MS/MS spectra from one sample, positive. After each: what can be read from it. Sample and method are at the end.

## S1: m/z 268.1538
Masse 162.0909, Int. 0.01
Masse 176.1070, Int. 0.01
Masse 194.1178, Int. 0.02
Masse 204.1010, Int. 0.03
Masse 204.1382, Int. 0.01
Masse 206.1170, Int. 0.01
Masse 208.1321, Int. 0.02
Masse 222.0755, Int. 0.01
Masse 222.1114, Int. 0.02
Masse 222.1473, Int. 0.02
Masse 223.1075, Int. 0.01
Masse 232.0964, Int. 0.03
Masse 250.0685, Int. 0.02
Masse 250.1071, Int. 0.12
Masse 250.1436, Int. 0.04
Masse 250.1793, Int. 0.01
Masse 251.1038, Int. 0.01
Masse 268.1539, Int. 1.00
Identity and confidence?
The ion is C14H22NO4+. RT = 1.6 min

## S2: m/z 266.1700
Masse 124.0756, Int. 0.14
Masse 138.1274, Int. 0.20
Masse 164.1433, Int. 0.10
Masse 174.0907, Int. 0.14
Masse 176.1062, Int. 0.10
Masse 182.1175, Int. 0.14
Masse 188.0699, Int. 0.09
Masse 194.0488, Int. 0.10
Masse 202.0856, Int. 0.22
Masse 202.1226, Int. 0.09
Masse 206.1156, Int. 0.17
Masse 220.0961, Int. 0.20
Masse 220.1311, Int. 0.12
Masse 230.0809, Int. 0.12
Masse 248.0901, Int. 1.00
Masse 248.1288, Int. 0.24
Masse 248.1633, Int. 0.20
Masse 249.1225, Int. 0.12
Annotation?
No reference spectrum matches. No confident formula. Small ions: 164.1433 C11H18N+, 138.1274 C9H16N+. RT = 1.6 min

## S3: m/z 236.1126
Masse 117.0543, Int. 0.04
Masse 121.0757, Int. 0.06
Masse 124.0756, Int. 0.04
Masse 159.0650, Int. 1.00 [C7H11O4+]
Masse 190.0854, Int. 0.02
Masse 218.0802, Int. 0.04
Masse 218.1173, Int. 0.08
Best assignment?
Likely triacetin, CC(=O)OCC(COC(C)=O)OC(C)=O (C9H14O6, [M+NH4]+). RT = 1.7 min.
Chance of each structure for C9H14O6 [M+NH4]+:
  triacetin, CC(=O)OCC(COC(C)=O)OC(C)=O (81%)
  1,1-diacetyloxypropan-2-yl acetate, CC(=O)OC(C)C(OC(C)=O)OC(C)=O (4%)
  not listed (15%)

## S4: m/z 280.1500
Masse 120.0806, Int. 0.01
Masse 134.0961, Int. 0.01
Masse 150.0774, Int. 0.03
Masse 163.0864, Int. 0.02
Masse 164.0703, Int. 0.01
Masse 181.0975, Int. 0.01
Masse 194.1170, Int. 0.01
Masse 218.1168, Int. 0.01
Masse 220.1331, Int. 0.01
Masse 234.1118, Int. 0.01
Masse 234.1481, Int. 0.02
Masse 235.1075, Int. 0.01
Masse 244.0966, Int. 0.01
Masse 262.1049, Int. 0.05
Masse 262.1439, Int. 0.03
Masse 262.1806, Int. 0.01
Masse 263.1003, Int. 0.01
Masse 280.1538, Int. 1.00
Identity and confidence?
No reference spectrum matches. No confident formula. Small ions: 150.0774 C6H8N5+. RT = 1.7 min

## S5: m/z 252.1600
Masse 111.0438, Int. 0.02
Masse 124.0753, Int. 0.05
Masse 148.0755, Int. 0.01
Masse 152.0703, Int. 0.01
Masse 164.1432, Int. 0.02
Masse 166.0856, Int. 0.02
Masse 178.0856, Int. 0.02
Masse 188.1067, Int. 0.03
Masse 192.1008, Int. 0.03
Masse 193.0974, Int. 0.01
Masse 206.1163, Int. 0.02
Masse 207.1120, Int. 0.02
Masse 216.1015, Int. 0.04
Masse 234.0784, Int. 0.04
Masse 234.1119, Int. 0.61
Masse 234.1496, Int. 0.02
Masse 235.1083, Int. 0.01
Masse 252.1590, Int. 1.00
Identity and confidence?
Ion formula probably C14H22NO3+. RT = 1.7 min

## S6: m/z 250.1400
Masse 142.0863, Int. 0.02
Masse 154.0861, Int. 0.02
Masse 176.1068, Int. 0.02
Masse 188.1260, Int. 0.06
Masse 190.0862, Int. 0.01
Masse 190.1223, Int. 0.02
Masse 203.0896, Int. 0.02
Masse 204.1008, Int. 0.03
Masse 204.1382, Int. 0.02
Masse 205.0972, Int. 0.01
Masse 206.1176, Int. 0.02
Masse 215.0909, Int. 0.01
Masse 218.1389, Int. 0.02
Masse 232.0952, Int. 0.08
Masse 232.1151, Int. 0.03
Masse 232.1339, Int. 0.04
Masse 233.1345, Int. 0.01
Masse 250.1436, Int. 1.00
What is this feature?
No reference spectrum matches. No confident formula. Small ions: 154.0861 C8H12NO2+, 142.0863 C7H12NO2+. RT = 1.7 min

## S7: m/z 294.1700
Masse 124.0754, Int. 0.01 [C7H10NO+]
Masse 136.0616, Int. 0.01
Masse 153.0544, Int. 0.01 [C8H9O3+]
Masse 161.0959, Int. 0.02 [C11H13O+]
Masse 162.0917, Int. 0.01 [C10H12NO+]
Masse 165.0546, Int. 0.01 [C9H9O3+]
Masse 203.1054, Int. 0.02 [C13H15O2+]
Masse 206.1181, Int. 0.01 [C12H16NO2+]
Masse 221.1168, Int. 0.06 [C13H17O3+]
Masse 230.1174, Int. 0.01 [C14H16NO2+]
Masse 234.1491, Int. 0.01 [C14H20NO2+]
Masse 248.0916, Int. 0.01
Masse 249.1234, Int. 0.02
Masse 276.0868, Int. 0.02
Masse 276.1247, Int. 0.04
Masse 276.1595, Int. 0.03 [C16H22NO3+]
Masse 277.1185, Int. 0.02
Masse 294.1693, Int. 1.00 [precursor]
Annotation?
Ion formula probably C16H24NO4+. RT = 1.7 min

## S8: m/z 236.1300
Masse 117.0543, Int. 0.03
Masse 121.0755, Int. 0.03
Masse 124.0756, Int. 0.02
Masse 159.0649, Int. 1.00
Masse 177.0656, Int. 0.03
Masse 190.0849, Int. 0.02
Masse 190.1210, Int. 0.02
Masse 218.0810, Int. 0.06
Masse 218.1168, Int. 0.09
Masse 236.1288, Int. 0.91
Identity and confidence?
Ion formula probably C13H18NO3+. RT = 1.7 min

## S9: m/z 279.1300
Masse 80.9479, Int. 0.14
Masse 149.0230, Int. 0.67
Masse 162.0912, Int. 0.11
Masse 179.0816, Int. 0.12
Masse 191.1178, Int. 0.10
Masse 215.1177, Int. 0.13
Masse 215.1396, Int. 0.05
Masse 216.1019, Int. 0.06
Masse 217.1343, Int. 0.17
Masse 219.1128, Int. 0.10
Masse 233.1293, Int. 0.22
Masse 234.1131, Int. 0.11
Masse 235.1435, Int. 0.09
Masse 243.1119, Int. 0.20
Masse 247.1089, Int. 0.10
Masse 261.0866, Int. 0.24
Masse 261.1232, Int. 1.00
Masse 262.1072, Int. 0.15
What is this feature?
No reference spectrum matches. No confident formula. RT = 1.7 min

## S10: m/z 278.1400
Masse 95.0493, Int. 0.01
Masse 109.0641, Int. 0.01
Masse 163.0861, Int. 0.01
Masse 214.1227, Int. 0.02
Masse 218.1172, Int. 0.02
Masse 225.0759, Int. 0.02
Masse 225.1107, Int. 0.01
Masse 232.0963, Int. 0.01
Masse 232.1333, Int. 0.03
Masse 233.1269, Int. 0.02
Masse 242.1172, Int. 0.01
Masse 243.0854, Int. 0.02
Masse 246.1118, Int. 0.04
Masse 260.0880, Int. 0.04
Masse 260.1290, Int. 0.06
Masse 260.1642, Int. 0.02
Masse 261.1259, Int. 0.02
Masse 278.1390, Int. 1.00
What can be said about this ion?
Likely calcium adduct ion: CaC12H25NO2Na+. RT = 1.7 min

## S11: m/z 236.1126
Masse 117.0543, Int. 0.04
Masse 159.0649, Int. 1.00 [C7H11O4+]
Masse 177.0659, Int. 0.04
Masse 190.0845, Int. 0.02
Masse 190.1213, Int. 0.03
Masse 218.0802, Int. 0.05
Masse 218.1170, Int. 0.09
Annotation?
Likely triacetin, CC(=O)OCC(COC(C)=O)OC(C)=O (C9H14O6, [M+NH4]+). RT = 1.8 min.
Chance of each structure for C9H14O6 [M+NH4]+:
  triacetin, CC(=O)OCC(COC(C)=O)OC(C)=O (82%)
  1,1-diacetyloxypropan-2-yl acetate, CC(=O)OC(C)C(OC(C)=O)OC(C)=O (4%)
  not listed (14%)

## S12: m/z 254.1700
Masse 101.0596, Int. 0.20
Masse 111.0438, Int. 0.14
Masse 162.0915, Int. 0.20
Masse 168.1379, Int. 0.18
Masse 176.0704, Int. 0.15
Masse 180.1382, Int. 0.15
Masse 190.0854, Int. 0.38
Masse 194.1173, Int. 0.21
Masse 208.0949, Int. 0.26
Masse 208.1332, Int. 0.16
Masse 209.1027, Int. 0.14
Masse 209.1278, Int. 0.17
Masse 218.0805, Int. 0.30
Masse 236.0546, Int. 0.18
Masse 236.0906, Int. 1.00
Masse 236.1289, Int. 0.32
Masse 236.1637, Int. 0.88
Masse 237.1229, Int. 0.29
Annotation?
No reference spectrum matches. No confident formula. RT = 1.8 min

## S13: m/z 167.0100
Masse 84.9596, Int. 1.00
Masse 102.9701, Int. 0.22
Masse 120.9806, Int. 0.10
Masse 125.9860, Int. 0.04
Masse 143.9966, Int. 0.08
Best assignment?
Likely calcium adduct ion: CaC3H8N2O2Na+. RT = 1.8 min

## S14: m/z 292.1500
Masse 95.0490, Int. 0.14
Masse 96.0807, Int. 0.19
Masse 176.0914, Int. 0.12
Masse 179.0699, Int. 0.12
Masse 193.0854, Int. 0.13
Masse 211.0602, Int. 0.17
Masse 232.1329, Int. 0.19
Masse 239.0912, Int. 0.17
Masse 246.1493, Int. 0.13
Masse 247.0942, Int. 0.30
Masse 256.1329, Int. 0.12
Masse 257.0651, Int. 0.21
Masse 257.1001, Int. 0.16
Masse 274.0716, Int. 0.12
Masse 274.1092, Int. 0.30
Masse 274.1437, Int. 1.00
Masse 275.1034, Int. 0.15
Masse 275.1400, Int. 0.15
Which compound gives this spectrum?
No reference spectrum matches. No confident formula. Small ions: 96.0807 C6H10N+, 95.0490 C6H7O+. RT = 1.8 min

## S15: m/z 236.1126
Masse 117.0543, Int. 0.03
Masse 159.0650, Int. 1.00 [C7H11O4+]
Masse 177.0657, Int. 0.06
Masse 190.0853, Int. 0.03
Masse 190.1217, Int. 0.03
Masse 200.1062, Int. 0.02
Masse 218.0804, Int. 0.05
Masse 218.1175, Int. 0.12
Identity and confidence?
Likely triacetin, CC(=O)OCC(COC(C)=O)OC(C)=O (C9H14O6, [M+NH4]+). RT = 1.9 min.
Chance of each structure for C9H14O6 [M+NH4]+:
  triacetin, CC(=O)OCC(COC(C)=O)OC(C)=O (81%)
  1,1-diacetyloxypropan-2-yl acetate, CC(=O)OC(C)C(OC(C)=O)OC(C)=O (4%)
  not listed (15%)
